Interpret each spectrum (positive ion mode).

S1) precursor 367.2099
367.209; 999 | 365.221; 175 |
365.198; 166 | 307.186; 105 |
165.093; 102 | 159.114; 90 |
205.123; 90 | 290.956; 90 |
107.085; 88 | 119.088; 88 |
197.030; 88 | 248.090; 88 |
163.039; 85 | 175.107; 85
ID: Ion formula probably C18H32NaO6+. The call may need more than this one scan. Elutes at 3.9 min.

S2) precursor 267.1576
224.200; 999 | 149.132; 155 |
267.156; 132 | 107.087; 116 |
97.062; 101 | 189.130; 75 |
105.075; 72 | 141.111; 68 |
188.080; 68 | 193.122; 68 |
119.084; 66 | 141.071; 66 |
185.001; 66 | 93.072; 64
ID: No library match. No confident formula. Low-mass fragments fit 149.132 C11H17+. Elutes at 4.1 min.

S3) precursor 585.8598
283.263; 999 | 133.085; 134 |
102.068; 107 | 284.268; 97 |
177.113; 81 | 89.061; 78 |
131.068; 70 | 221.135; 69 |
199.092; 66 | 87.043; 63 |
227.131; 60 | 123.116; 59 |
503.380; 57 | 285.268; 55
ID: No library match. No confident formula. Low-mass fragments fit 123.116 C9H15+, 89.061 C4H9O2+. Elutes at 6.7 min.

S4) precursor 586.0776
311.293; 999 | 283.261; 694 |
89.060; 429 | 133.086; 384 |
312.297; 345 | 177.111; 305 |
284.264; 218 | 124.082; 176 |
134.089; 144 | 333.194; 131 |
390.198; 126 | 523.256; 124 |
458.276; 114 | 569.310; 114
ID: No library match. No confident formula. Low-mass fragments fit 89.060 C4H9O2+. Commonly read as 89.060 (polyethylene glycol unit), though other structures fit. Elutes at 7.1 min.

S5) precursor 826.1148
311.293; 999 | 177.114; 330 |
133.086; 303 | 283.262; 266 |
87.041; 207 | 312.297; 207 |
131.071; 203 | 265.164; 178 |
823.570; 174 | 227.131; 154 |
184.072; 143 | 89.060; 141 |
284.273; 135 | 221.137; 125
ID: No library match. No confident formula. Low-mass fragments fit 131.071 C6H11O3+, 89.060 C4H9O2+. Elutes at 7.1 min.

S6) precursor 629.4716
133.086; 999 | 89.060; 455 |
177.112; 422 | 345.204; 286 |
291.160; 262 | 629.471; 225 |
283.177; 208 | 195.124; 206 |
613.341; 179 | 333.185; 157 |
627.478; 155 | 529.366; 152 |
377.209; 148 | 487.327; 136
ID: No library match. No confident formula. Low-mass fragments fit 89.060 C4H9O2+. Commonly read as 89.060 (polyethylene glycol unit), though other structures fit. Elutes at 8.7 min.

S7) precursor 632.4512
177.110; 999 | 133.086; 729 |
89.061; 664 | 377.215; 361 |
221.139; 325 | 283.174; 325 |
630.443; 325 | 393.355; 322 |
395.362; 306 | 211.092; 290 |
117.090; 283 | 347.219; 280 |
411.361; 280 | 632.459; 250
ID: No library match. No confident formula. Low-mass fragments fit 89.061 C4H9O2+. Commonly read as 89.061 (polyethylene glycol unit), though other structures fit. Elutes at 8.7 min.

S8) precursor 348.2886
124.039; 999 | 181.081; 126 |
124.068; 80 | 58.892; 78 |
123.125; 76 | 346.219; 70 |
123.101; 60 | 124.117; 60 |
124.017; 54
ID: Ion formula probably C22H38NO2+. Class: Pyridines and derivatives. Estimated probability 0.84. Elutes at 8.8 min.
Annotated peaks: 124.039: C6H6NO2+

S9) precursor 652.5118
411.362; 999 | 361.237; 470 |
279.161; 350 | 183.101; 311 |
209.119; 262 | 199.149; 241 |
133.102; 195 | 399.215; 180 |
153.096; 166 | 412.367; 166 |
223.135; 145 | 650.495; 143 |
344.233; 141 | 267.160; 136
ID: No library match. No confident formula. Elutes at 8.9 min.

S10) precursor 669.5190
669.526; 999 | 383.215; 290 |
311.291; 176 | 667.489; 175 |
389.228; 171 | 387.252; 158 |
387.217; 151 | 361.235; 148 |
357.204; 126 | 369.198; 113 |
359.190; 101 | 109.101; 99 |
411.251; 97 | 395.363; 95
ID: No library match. No confident formula. Low-mass fragments fit 109.101 C8H13+. Elutes at 9.4 min.

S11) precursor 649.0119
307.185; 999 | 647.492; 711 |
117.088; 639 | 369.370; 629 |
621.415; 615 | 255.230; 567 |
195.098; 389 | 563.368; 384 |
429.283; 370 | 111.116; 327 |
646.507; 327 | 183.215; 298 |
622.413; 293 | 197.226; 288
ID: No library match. No confident formula. Low-mass fragments fit 111.116 C8H15+. Elutes at 9.8 min.

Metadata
Organism: Homo sapiens
MS platform: maXis
Treatment: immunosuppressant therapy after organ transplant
Extract: methanol 100%
Material: hand skin swab
Method: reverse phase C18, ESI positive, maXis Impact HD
Side: Left
Clinical group: transplant recipients, chronic illness
Time: clinic visit
Study: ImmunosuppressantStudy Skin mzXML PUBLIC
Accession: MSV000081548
